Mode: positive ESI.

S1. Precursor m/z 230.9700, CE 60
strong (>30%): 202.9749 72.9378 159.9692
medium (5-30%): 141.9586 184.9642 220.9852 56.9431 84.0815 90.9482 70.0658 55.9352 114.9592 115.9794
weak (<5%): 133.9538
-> Likely inorganic or metal-containing ion. Observed at 2.5 min.

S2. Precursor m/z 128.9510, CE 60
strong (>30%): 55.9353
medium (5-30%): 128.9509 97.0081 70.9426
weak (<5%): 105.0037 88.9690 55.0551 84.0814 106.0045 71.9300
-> Reads as iron adduct ion (FeC2H3NO2+). Observed at 2.5 min.

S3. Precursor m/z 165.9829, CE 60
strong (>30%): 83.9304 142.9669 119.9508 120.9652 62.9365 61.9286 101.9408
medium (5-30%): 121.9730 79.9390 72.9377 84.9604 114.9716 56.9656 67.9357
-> Likely inorganic or metal-containing ion. Observed at 2.7 min.

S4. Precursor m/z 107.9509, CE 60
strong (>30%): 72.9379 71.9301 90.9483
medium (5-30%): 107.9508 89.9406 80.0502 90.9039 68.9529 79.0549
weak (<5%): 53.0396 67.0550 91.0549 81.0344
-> Likely inorganic or metal-containing ion. Observed at 2.4 min.

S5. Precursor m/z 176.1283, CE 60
strong (>30%): 55.0551 [C4H7+] 176.1283 [C8H18NO3+ precursor] 112.1125 [C7H14N+ loss of CH2O2 + H2O] 140.1071 [C8H14NO+ loss of 2 H2O] 58.0660 [C3H8N+]
medium (5-30%): 101.0602 [C5H9O2+ loss of C3H9NO] 97.0081 70.0660 [C4H8N+] 59.0501 [C3H7O+] 84.0814 [C5H10N+ loss of C3H8O3] 55.9353 72.9379 71.9300 125.0028
-> [M+H]+ of C8H17NO3, probably 5-(2-hydroxypropylamino)pentanoic acid, CC(O)CNCCCCC(=O)O. Observed at 2.8 min.
Structure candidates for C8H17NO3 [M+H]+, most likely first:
5-(2-hydroxypropylamino)pentanoic acid, CC(O)CNCCCCC(=O)O: 0.76
none of these: 0.24

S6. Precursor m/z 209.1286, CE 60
strong (>30%): 55.0551 [C4H7+] 109.0765 [C6H9N2+] 101.0602 [C5H9O2+]
medium (5-30%): 209.1284 [C11H17N2O2+ precursor] 59.0500 [C3H7O+] 83.0498 [C5H7O+] 110.0605 [C6H8NO+ loss of C5H9NO] 84.0813 [C5H10N+]
weak (<5%): 82.0660 [C5H8N+] 68.0504 [C4H6N+] 56.0504 [C3H6N+] 94.0658 150.0548 70.0660
-> Ion formula probably C11H17N2O2+. Observed at 2.8 min.

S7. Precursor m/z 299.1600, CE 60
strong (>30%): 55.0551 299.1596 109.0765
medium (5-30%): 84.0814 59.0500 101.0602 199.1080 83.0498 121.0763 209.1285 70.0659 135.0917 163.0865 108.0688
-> By mass alone: 121.0763 C7H9N2+, 109.0765 C6H9N2+, 101.0602 C5H9O2+, 84.0814 C5H10N+, 83.0498 C5H7O+. Observed at 2.8 min.

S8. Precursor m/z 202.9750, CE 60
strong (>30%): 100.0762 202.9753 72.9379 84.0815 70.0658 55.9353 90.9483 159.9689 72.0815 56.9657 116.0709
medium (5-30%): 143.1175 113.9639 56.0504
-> Reads as iron adduct ion (FeC4H7N2O4+). The spectrum may be mixed. Observed at 2.6 min.

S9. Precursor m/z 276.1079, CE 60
strong (>30%): 138.0551 [C7H8NO2+] 96.0449 [C5H6NO+] 84.0451 [C4H6NO+] 126.0552 [C6H8NO2+]
medium (5-30%): 144.0656 [C6H10NO3+] 98.0606 [C5H8NO+] 84.0815 [C5H10N+] 69.0343 [C4H5O+] 56.0504 [C3H6N+] 81.0342 [C5H5O+] 97.0290 [C5H5O2+] 70.0660 [C4H8N+] 53.0395 [C4H5+] 68.0503 [C4H6N+]
-> Ion formula C11H18NO7+; adduct and structure open. Class: Organooxygen compounds. Observed at 2.8 min.
Structure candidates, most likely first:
N-Acetylmuramic Acid, CC(=O)NC1C(O)OC(CO)C(O)C1OC(C)C(=O)O as [M+H-H2O]+: 0.34
CC(O)=NC1C2OCC(O2)C(O)C1OC(C)C(=O)O as [M+H]+: 0.30
none of these: 0.36

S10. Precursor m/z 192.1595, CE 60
strong (>30%): 192.1595 [C9H22NO3+ precursor]
medium (5-30%): 60.0816 [C3H10N+ protonated trimethylamine] 81.0454 89.0602 [C4H9O2+] 122.0713 84.0814 [C5H10N+] 95.0608 70.0658 [C4H8N+] 56.0503 [C3H6N+]
weak (<5%): 58.0660 [C3H8N+ dimethyliminium] 133.0863 [C6H13O3+ loss of C3H9N] 149.0819 124.0871 107.0480
-> [M]+ of C9H22NO3, probably 2-[2-(2-hydroxyethoxy)ethoxy]ethyl-trimethylazanium, C[N+](C)(C)CCOCCOCCO. Observed at 2.7 min.
Structure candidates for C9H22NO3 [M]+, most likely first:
2-[2-(2-hydroxyethoxy)ethoxy]ethyl-trimethylazanium, C[N+](C)(C)CCOCCOCCO: 0.73
none of these: 0.27

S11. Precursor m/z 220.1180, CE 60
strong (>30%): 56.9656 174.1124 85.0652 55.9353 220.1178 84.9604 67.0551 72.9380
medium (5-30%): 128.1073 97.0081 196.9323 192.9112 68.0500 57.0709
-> Likely formula C9H17NO5 ([M+H]+, ion C9H18NO5+). Observed at 2.4 min.

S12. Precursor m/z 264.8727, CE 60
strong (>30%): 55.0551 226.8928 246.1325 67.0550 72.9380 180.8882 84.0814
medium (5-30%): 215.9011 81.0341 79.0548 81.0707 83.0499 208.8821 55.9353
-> Likely inorganic or metal-containing ion. This scan alone may not settle the call. Observed at 2.7 min.

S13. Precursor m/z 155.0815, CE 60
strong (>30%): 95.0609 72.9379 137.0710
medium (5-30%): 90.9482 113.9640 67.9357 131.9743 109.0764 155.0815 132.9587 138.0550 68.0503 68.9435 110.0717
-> Ion formula C7H11N2O2+; adduct and structure open. This ion alone may not settle the call. Much of the strong signal is not assigned to this ion. Observed at 2.7 min.

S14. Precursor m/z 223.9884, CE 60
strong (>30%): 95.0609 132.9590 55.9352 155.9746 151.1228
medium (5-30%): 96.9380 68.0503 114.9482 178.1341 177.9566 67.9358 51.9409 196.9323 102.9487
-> Likely inorganic or metal-containing ion. Observed at 2.3 min.

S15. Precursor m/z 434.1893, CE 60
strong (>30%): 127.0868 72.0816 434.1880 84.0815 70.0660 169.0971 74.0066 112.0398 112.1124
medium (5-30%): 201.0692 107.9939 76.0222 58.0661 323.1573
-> By mass alone: 127.0868 C6H11N2O+, 112.1124 C7H14N+, 112.0398 C5H6NO2+, 84.0815 C5H10N+, 72.0816 C4H10N+. Formula candidates: C17H32N5O4S2+, score 0.19. Observed at 2.8 min.

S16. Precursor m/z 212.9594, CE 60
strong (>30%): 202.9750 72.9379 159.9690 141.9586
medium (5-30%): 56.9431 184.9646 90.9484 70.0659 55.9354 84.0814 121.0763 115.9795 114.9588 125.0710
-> Likely inorganic or metal-containing ion. Observed at 2.5 min.

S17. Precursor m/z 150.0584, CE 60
strong (>30%): 61.0115 [C2H5S+ loss of C3H7NO2] 56.0504 [C3H6N+ loss of C2H6O2S] 90.9038 104.0533 [C4H10NS+ loss of CH2O2]
medium (5-30%): 133.0318 [C5H9O2S+ loss of NH3] 102.0555 [C4H8NO2+ loss of CH4S] 87.0269 [C4H7S+ loss of CH5NO2] 74.0244 [C2H4NO2+ loss of C3H8S] 72.9380 97.0082
weak (<5%): 74.0608 [C3H8NO+ loss of C2H4OS] 105.9633 150.0582 [C5H12NO2S+ precursor] 131.9300
-> [M+H]+ of C5H11NO2S, probably Methionine, CSCCC(N)C(=O)O. Class: Carboxylic acids and derivatives. Observed at 2.6 min.
Structure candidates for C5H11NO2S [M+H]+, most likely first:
Methionine, CSCCC(N)C(=O)O: 0.90
none of these: 0.10

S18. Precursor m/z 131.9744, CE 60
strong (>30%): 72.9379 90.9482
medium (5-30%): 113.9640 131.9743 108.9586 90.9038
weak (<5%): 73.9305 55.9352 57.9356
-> Likely inorganic or metal-containing ion. Observed at 2.4 min.

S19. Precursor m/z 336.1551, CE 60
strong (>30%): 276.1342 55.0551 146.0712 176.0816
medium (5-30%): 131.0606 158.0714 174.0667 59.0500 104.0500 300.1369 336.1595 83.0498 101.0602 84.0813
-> Losses from the precursor: C2H4O2 to 276.1342. By mass alone: 174.0667 C9H8N3O+, 131.0606 C8H7N2+, 104.0500 C7H6N+, 101.0602 C5H9O2+, 84.0813 C5H10N+, 83.0498 C5H7O+. Observed at 2.6 min.

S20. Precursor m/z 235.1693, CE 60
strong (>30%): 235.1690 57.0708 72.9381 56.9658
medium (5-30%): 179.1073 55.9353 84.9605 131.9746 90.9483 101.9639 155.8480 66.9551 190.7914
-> Likely formula C15H22O2 ([M+H]+, ion C15H23O2+). Observed at 2.3 min.

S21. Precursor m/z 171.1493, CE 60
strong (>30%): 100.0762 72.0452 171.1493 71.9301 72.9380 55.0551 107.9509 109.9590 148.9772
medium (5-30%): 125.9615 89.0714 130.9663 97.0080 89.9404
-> Ion formula C9H19N2O+; adduct and structure open. Observed at 2.6 min.

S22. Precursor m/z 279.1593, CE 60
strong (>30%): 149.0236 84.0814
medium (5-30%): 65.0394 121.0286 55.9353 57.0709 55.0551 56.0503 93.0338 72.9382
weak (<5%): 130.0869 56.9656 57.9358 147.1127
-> By mass alone: 149.0236 C8H5O3+, 121.0286 C7H5O2+, 93.0338 C6H5O+, 84.0814 C5H10N+. Observed at 2.4 min.

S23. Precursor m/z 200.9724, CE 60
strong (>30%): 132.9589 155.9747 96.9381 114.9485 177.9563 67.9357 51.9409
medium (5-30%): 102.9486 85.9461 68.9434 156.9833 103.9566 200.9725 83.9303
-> Likely inorganic or metal-containing ion. Observed at 2.3 min.

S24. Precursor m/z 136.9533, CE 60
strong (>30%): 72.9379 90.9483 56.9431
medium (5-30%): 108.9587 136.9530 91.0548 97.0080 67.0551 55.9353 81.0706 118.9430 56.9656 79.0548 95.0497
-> Likely inorganic or metal-containing ion. Observed at 2.4 min.

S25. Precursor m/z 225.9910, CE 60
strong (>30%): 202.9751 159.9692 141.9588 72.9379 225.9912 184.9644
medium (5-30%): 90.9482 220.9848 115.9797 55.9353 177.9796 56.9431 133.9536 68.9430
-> Likely inorganic or metal-containing ion. Observed at 2.5 min.

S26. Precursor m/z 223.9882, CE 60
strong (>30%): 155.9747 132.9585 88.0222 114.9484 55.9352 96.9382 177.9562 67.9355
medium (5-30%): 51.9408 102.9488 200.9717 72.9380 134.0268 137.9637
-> Likely inorganic or metal-containing ion. Observed at 2.7 min.

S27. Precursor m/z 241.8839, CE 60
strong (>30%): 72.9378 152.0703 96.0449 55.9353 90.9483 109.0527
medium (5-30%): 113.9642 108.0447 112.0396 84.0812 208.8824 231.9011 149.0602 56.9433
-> Likely inorganic or metal-containing ion. This scan alone may not settle the call. The spectrum may be mixed. Observed at 2.4 min.

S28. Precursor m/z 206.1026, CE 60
strong (>30%): 188.0920 [C8H14NO4+ loss of H2O] 60.0452 [C2H6NO+] 117.0548 [C5H9O3+ loss of C3H7NO2] 72.9380 150.0269
medium (5-30%): 99.0447 [C5H7O2+] 69.0343 [C4H5O+] 164.0920 [C6H14NO4+ loss of C2H2O] 206.1028 [C8H16NO5+ precursor] 57.0344 [C3H5O+] 56.9656 55.0549 [C4H7+] 56.0504 [C3H6N+] 55.9353
-> Likely formula C8H15NO5 ([M+H]+, ion C8H16NO5+). Observed at 2.3 min.
Structure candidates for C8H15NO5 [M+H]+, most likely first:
1-Deoxy-N-acetylglucosamine, CC(=O)NC1COC(CO)C(O)C1O: 0.15
CC(=O)NCC1OC(CO)C(O)C1O: 0.14
none of these: 0.71

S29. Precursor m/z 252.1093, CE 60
strong (>30%): 136.0618 [C5H6N5+]
medium (5-30%): 119.0355 [C5H3N4+] 137.0458 [C5H5N4O+]
weak (<5%): 84.0813 94.0405 117.0550 73.0293
-> Tentatively Deoxyadenosine, Nc1ncnc2c1ncn2C1CC(O)C(CO)O1 (C10H13N5O3, [M+H]+). Observed at 2.8 min.
Structure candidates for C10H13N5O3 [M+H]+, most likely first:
Deoxyadenosine, Nc1ncnc2c1ncn2C1CC(O)C(CO)O1: 0.55
5'-deoxyadenosine, CC1OC(n2cnc3c(N)ncnc32)C(O)C1O: 0.05
none of these: 0.40

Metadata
Organism or sample type: Rattus norvegicus
Instrument: Thermo Q Exactive Orbitrap
This injection: health: CCl4-induced liver fibrosis; material: feces; time: 2 weeks; treatment: Rhododendron molle extract; chromatography: Reversed phase; ACQUITY UPLC HSS T3 (100 x 2.1mm, 1.8um)
Title: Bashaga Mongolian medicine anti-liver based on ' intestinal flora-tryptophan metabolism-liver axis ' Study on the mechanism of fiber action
